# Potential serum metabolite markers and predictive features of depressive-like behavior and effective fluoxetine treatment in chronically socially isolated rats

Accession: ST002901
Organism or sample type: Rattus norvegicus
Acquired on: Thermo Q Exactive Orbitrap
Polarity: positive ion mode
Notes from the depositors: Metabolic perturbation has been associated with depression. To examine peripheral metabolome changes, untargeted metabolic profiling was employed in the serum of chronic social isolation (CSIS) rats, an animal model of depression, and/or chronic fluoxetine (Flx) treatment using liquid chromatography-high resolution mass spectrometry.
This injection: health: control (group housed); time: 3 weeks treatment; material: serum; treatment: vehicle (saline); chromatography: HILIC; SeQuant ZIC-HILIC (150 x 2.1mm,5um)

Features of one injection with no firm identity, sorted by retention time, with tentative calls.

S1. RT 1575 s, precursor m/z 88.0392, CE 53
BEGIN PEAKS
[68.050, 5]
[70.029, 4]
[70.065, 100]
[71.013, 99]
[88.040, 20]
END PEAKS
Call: The ion is C3H6NO2+. The spectrum may be mixed.

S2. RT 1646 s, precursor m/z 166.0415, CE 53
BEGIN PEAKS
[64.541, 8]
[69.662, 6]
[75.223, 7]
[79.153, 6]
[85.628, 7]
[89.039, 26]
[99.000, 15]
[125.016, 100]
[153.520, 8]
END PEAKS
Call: The ion is C9H9ClN+. Confidence 0.99.
Peaks: m/z 89.039 C7H5+ | m/z 99.000 C5H4Cl+ | m/z 125.016 C7H6Cl+

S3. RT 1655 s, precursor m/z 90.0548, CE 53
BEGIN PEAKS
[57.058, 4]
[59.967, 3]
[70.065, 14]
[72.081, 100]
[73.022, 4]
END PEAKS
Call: The ion is C3H8NO2+. Much of the strong signal is not assigned to this ion.

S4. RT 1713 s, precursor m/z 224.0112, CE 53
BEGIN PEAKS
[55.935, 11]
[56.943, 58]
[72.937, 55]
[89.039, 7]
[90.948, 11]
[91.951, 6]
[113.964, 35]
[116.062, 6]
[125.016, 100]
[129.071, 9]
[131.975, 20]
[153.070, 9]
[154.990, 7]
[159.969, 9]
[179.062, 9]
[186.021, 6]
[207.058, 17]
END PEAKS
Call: Probably not a sample metabolite as such: iron adduct ion, FeC7H10N3O2+. Confidence 0.87. The spectrum may be mixed.

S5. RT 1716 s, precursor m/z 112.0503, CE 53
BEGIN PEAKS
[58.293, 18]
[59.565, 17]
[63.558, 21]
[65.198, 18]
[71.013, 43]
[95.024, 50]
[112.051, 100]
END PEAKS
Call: The ion is C4H6N3O+. This scan alone may not settle the call.

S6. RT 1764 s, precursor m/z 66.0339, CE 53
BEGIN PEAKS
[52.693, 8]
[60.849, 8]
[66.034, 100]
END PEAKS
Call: Best ion formula, uncertain: C4H4N+. Another ion of the same compound would help confirm this.

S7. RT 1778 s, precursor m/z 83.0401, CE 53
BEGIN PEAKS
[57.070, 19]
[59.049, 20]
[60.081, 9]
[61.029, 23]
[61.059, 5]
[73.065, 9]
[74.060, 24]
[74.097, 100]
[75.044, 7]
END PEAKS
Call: Not annotated. The spectrum may be mixed.

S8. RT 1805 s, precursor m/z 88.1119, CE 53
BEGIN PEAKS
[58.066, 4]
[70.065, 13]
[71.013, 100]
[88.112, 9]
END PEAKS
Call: Best ion formula, uncertain: C5H14N+. Much of the strong signal is not assigned to this ion. The spectrum may be mixed.

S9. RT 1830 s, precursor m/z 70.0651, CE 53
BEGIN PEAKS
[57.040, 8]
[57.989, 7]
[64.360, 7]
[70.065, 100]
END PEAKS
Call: Best ion formula, uncertain: C4H8N+. Another ion of the same compound would help confirm this.

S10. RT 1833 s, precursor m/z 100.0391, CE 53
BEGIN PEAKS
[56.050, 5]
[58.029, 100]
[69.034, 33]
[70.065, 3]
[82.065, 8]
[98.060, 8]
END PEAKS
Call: Best ion formula, uncertain: C4H6NO2+. Confidence 0.63. The spectrum may be mixed.
Peaks: m/z 56.050 C3H6N+ | m/z 58.029 C2H4NO+

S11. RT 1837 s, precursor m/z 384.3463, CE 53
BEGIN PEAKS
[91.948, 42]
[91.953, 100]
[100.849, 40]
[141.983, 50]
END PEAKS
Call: Best ion formula, uncertain: C23H46NO3+. Much of the strong signal is not assigned to this ion.

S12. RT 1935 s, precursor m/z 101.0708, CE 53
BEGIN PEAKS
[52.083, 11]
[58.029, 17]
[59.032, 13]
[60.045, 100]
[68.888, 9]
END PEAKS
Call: Tentative formulas, best first: C4H9N2O+, score 0.28. The spectrum may be mixed.

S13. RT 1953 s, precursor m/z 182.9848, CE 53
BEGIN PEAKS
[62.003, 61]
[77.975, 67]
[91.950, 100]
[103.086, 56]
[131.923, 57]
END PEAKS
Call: Reads as inorganic or metal-containing ion. Confidence 0.65.
